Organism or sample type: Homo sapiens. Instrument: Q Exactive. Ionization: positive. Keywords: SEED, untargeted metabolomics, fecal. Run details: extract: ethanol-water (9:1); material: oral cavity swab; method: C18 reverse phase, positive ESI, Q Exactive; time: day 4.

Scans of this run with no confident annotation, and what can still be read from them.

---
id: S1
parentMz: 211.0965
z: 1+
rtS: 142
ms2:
  95.0489: 0.03
  105.0332: 0.79  # C7H5O+
  106.0365: 0.07
  149.0593: 1.00  # C9H9O2+ (loss of C2H6O2)
  150.0626: 0.12
Assignment: [M+H]+ of C11H14O4; a weak lead is 2-(2-Hydroxyethoxy)ethyl benzoate, O=C(OCCOCCO)c1ccccc1 or something close to it. Likely class: Benzene and substituted derivatives. (p = 0.52).
Ranked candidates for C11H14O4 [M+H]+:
  2-(2-Hydroxyethoxy)ethyl benzoate, O=C(OCCOCCO)c1ccccc1, p=44%
  not listed, p=56%

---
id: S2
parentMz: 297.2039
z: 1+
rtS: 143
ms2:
  71.0494: 0.15  # C4H7O+
  81.0700: 0.13  # C6H9+
  93.0698: 0.11  # C7H9+
  95.0854: 0.13  # C7H11+
  105.0698: 0.13  # C8H9+
  107.0490: 0.49  # C7H7O+
  125.0597: 0.12  # C7H9O2+
  131.0491: 0.43  # C9H7O+
  132.0573: 0.22  # C9H8O+•
  133.0647: 1.00  # C9H9O+
  133.1010: 0.22
  175.1117: 0.26
  193.1222: 0.23  # C12H17O2+
  199.0753: 0.17
  211.0754: 0.17
  237.0909: 0.22
  261.1845: 0.22  # C17H25O2+ (loss of 2 H2O)
  279.1370: 0.28
Assignment: Tentative composition C17H29O4+. This scan alone may not settle the call. (p = 0.84).
Ranked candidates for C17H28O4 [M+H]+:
  5,6-Dihydrocineromycin B, CC1=CCCC(C)C(C)OC(=O)C=CC(C)(O)CCC1O, p=12%
  Albocycline K3, CC1=CC=CC(C)(O)CCC(=O)OC(C)C(C)CCC1O, p=12%
  2,3-dihydrocineromycin B, CC1=CCCC(C)C(C)OC(=O)CCC(C)(O)C=CC1O, p=6%
  10-Deoxymethynolide, CCC1OC(=O)C(C)C(O)C(C)CC(C)C(=O)C=CC1C, p=6%
  not listed, p=64%

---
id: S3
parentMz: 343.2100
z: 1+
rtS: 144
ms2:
  93.0698: 0.42  # C7H9+
  95.0491: 0.51  # C6H7O+
  95.0855: 0.48  # C7H11+
  97.0647: 0.47  # C6H9O+
  99.0440: 0.68  # C5H7O2+
  105.0335: 0.46  # C7H5O+
  107.0854: 0.47  # C8H11+
  109.0648: 0.46  # C7H9O+
  111.0804: 0.70  # C7H11O+
  123.0804: 0.41
  125.0960: 0.55
  127.0752: 0.93  # C7H11O2+
  153.0911: 0.42  # C9H13O2+
  163.0753: 0.67  # C10H11O2+
  163.1117: 0.41  # C11H15O+
  181.0495: 1.00  # C9H9O4+
  307.1885: 0.67  # C18H27O4+ (loss of 2 H2O)
  309.1693: 0.43  # C17H25O5+ (loss of CH6O)
Assignment: Likely formula C18H30O6 ([M+H]+, ion C18H31O6+). (p = 0.81)

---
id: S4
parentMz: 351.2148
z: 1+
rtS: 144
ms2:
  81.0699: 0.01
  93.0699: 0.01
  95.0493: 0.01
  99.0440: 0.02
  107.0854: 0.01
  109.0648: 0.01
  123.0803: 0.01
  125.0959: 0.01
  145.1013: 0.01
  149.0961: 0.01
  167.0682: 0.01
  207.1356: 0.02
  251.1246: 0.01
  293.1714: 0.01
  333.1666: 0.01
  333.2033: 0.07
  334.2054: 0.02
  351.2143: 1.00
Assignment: The ion is C20H31O5+. This scan alone may not settle the call.

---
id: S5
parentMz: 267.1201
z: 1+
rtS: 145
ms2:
  99.0440: 0.18  # C5H7O2+
  101.0597: 0.20  # C5H9O2+
  107.0855: 0.13  # C8H11+
  109.0648: 0.13  # C7H9O+
  109.1012: 0.11  # C8H13+
  121.1011: 0.13
  123.0804: 0.13
  127.0753: 0.13  # C7H11O2+
  135.0804: 0.12
  145.1012: 0.13  # C11H13+
  149.0961: 0.12  # C10H13O+
  181.1222: 0.11  # C11H17O2+ (loss of CH3NaO3)
  189.1274: 0.14
  191.1065: 0.17  # C12H15O2+ (loss of H5NaO3)
  209.1172: 0.21  # C12H17O3+ (loss of H3NaO2)
  231.1378: 0.19
  249.1482: 0.24
  267.1201: 1.00  # C12H20NaO5+ precursor
Assignment: Likely formula C12H20O5 ([M+Na]+, ion C12H20NaO5+). (p = 0.85)

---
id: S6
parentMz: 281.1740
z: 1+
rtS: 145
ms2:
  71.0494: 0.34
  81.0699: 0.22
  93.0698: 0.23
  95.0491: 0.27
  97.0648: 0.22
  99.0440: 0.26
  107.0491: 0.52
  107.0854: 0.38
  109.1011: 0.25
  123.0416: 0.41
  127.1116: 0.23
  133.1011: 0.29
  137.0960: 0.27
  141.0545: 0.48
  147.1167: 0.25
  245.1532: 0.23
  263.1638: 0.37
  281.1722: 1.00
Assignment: Losses from the precursor: H2O to 263.1638, 2 H2O to 245.1532. By mass alone: 147.1167 C11H15+, 109.1011 C8H13+, 107.0854 C8H11+, 93.0698 C7H9+, 81.0699 C6H9+.

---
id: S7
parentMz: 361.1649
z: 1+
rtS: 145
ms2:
  59.0495: 0.94  # C3H7O+
  71.0494: 0.45  # C4H7O+
  81.0699: 0.38  # C6H9+
  85.0648: 0.35  # C5H9O+
  93.0698: 0.50  # C7H9+
  95.0491: 0.44  # C6H7O+
  99.0440: 0.87  # C5H7O2+
  107.0854: 0.80  # C8H11+
  109.0647: 0.52  # C7H9O+
  123.0803: 0.44
  125.0960: 1.00
  127.0752: 0.38  # C7H11O2+
  143.1065: 0.47  # C8H15O2+
  167.0703: 0.40  # C9H11O3+
  181.0858: 0.66  # C10H13O3+
  189.0911: 0.47  # C12H13O2+
  309.2057: 0.37
  361.1627: 0.37  # C20H25O6+ precursor
Assignment: Tentative composition C20H25O6+. This scan alone may not settle the call. (p = 0.88)

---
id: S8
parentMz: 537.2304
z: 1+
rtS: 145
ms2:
  89.0597: 0.09  # C4H9O2+
  95.0855: 0.05  # C7H11+
  107.0855: 0.03
  109.0282: 0.03
  123.0804: 0.03
  125.0596: 0.04  # C7H9O2+
  131.0490: 0.03
  133.0861: 0.04
  137.0599: 0.04
  149.0963: 0.05  # C10H13O+
  151.0390: 1.00  # C8H7O3+
  152.0423: 0.07
  169.0494: 0.15  # C8H9O4+
  189.1272: 0.03
  207.1379: 0.08  # C13H19O2+
  295.0798: 0.06  # C14H15O7+
  313.0905: 0.05  # C14H17O8+
  537.2311: 0.06  # C27H37O11+ precursor
Assignment: Likely formula C27H36O11 ([M+H]+, ion C27H37O11+). Likely class: Tannins. (p = 0.72)
